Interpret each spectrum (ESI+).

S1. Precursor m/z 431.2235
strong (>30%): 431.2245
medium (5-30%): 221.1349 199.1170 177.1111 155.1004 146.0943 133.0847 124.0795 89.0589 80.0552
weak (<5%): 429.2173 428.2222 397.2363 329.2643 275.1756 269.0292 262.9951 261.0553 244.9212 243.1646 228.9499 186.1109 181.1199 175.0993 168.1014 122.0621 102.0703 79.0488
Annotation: Precursor loses H2S to 397.2363. Low-mass fragments fit 89.0589 C4H9O2+. Elutes at 3.9 min.

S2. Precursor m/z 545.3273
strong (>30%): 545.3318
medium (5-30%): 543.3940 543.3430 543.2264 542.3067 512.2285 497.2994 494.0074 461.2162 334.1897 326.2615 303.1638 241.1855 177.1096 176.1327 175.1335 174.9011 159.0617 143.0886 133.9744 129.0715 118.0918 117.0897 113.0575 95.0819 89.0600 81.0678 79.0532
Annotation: Low-mass fragments fit 89.0600 C4H9O2+, 79.0532 C6H7+. Elutes at 4.9 min.

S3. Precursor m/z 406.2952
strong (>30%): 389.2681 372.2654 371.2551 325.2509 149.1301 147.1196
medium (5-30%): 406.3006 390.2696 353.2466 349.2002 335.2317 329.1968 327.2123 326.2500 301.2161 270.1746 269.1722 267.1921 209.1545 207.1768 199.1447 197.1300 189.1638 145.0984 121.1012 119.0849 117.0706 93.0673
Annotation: Ion formula C24H40NO4+; adduct and structure open. A better scan would help confirm this. Estimated probability 0.96. Elutes at 5.3 min.
Peaks:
117.0706 C9H9+
119.0849 C9H11+
121.1012 C9H13+
189.1638 C14H21+
209.1545 C13H21O2+
301.2161 C20H29O2+
325.2509 C23H33O+
353.2466 C24H33O2+
371.2551 C24H35O3+
372.2654 C24H36O3+•
389.2681 C24H37O4+
Ranked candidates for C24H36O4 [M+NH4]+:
3,12-Diketocholanic acid, CC(CCC(=O)O)C1CCC2C3CCC4CC(=O)CCC4(C)C3CC(=O)C12C (0.22)
3,7-Diketocholanic acid, CC(CCC(=O)O)C1CCC2C3C(=O)CC4CC(=O)CCC4(C)C3CCC12C (0.07)
3,6-Diketocholanic acid, CC(CCC(=O)O)C1CCC2C3CC(=O)C4CC(=O)CCC4(C)C3CCC12C (0.06)
CC(CCCO)C1CCC2C3C(=O)CC4CC(=O)CCC4(C)C3CC(=O)C12C (0.03)
other (0.62)

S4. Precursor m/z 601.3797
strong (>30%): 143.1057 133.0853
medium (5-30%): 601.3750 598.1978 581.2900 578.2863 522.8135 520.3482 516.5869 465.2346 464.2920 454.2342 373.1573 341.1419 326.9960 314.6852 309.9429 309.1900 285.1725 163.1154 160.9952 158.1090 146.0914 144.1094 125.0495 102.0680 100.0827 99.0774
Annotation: Best ion formula, uncertain: C28H57O13+. Estimated probability 0.80. Elutes at 4.5 min.
Peaks:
133.0853 C6H13O3+
143.1057 C8H15O2+
309.1900 C14H29O7+
341.1419 C13H25O10+
601.3750 C28H57O13+ (precursor)
Ranked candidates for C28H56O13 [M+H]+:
CCC(C)(C)C(=O)OCCOCCOCCOCCOCCOCCOCCOCCOCCOCCOCCO (0.08)
CCCCCC(=O)OCCOCCOCCOCCOCCOCCOCCOCCOCCOCCOCCO (0.04)
other (0.88)

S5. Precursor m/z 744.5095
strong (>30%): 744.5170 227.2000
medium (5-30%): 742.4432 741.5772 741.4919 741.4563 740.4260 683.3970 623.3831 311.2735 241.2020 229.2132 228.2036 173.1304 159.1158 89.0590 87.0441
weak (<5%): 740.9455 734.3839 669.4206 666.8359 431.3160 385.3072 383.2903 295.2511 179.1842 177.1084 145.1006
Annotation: Low-mass fragments fit 159.1158 C12H15+, 89.0590 C4H9O2+, 87.0441 C4H7O2+. Elutes at 6.8 min.

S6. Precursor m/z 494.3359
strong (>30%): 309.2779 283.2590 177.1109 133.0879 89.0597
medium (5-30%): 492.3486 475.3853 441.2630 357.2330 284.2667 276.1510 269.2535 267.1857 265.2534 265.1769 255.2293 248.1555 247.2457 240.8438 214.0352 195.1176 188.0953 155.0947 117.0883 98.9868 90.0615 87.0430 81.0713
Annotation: Low-mass fragments fit 89.0597 C4H9O2+, 87.0430 C4H7O2+. Elutes at 7.5 min.

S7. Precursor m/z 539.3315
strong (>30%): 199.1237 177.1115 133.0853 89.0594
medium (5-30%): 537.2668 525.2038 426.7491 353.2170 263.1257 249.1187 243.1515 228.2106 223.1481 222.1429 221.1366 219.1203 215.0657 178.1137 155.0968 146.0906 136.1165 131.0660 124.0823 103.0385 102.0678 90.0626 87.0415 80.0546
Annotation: Low-mass fragments fit 103.0385 C4H7O3+, 89.0594 C4H9O2+. Elutes at 3.7 min.

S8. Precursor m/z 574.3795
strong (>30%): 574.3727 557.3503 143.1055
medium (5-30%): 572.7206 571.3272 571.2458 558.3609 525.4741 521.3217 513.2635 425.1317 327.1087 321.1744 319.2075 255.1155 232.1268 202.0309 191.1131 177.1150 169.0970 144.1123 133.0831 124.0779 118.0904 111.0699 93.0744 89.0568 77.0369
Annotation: Precursor loses NH3 to 557.3503. Low-mass fragments fit 144.1123 C6H14N3O+. Elutes at 4.5 min.

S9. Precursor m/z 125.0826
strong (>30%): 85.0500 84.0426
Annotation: C5H9N4+; most likely C5H8N4 as [M+H]+. No structure assigned. A better scan would help confirm this. Estimated probability 0.71. Elutes at 7.1 min.

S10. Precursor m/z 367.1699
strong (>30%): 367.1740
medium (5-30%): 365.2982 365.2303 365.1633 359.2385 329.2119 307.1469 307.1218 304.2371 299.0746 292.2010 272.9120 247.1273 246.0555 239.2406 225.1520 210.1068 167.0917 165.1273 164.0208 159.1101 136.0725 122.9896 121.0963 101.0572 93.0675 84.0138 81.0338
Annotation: Precursor loses C2H4O2 to 307.1469. Low-mass fragments fit 121.0963 C4H13N2O2+, 81.0338 C5H5O+. Elutes at 4.6 min.

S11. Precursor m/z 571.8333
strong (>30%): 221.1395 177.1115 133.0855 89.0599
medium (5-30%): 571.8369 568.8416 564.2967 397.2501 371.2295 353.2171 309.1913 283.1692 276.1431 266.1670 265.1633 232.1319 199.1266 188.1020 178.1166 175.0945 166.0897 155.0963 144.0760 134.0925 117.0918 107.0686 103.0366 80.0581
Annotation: Low-mass fragments fit 144.0760 C5H10N3O2+, 89.0599 C4H9O2+. Elutes at 3.8 min.

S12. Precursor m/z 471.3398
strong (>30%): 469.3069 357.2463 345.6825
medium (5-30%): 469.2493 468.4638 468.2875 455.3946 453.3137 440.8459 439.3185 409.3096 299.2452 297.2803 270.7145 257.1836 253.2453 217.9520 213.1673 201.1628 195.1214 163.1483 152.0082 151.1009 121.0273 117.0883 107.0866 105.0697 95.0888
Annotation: Low-mass fragments fit 163.1483 C12H19+, 105.0697 C8H9+. Elutes at 7.3 min.

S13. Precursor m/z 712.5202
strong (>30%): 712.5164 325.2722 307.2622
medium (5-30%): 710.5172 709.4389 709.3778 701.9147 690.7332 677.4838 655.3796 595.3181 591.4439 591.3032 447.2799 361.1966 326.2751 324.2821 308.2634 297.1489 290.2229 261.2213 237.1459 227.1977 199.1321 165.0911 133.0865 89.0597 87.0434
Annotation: Best ion formula, uncertain: C36H74NO12+. A better scan would help confirm this. Elutes at 6.8 min.

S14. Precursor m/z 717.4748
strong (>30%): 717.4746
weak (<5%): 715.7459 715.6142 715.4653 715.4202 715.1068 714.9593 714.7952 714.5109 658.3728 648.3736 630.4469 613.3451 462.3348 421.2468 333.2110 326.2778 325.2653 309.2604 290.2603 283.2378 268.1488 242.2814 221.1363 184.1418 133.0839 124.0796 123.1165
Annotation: Best ion formula, uncertain: C38H69O12+. A better scan would help confirm this. Elutes at 6.8 min.

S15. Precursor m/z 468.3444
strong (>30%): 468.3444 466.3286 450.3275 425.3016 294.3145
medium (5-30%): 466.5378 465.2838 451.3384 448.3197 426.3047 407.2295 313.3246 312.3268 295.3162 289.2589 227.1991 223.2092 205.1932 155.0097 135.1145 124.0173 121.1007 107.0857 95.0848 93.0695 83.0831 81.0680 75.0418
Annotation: Ion formula C23H51NO6P+; adduct and structure open. Elutes at 6.6 min.

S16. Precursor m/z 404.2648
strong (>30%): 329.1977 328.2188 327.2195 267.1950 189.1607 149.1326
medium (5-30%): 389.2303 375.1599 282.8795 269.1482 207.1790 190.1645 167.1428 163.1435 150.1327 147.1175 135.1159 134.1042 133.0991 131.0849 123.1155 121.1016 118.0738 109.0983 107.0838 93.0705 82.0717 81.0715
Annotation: Best ion formula, uncertain: C20H38NO7+. A better scan would help confirm this. Elutes at 5.3 min.

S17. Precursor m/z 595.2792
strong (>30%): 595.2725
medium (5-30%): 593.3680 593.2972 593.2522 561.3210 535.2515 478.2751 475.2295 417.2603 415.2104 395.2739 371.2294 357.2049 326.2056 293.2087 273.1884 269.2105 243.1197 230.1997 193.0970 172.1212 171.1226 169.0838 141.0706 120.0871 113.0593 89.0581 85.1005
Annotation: Low-mass fragments fit 141.0706 C11H9+, 85.1005 C6H13+. Elutes at 5.6 min.

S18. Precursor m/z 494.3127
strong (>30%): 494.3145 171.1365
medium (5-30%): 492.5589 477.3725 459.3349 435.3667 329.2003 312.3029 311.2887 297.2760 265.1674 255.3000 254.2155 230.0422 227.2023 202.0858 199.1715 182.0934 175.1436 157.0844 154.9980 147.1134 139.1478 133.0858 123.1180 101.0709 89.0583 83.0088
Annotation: Low-mass fragments fit 139.1478 C10H19+, 101.0709 C4H9N2O+. Elutes at 7.9 min.

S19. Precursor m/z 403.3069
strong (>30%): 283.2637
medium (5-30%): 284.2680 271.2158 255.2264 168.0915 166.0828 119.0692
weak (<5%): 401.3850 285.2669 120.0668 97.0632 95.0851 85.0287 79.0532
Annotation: Ion formula C22H43O6+; adduct and structure open. A better scan would help confirm this. Estimated probability 0.90. Elutes at 7.6 min.
Peaks:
85.0287 C4H5O2+
95.0851 C7H11+
119.0692 C5H11O3+
283.2637 C18H35O2+
Ranked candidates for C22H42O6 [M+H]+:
Span 40, CCCCCCCCCCCCCCCC(=O)OCC(O)C1OCC(O)C1O (0.27)
2-[2-(2-hexadecanoyloxyethoxy)ethoxy]acetic acid, CCCCCCCCCCCCCCCC(=O)OCCOCCOCC(=O)O (0.05)
other (0.68)

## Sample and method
Source: Homo sapiens
MS platform: maXis impact HD
Method: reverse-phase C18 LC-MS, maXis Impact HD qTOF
Extract: 90% ethanol-water
Material: stool (fecal swab)
Title: American Gut Phase 1 - Metabolomics
Keywords: human, stool, fecal, metabolome
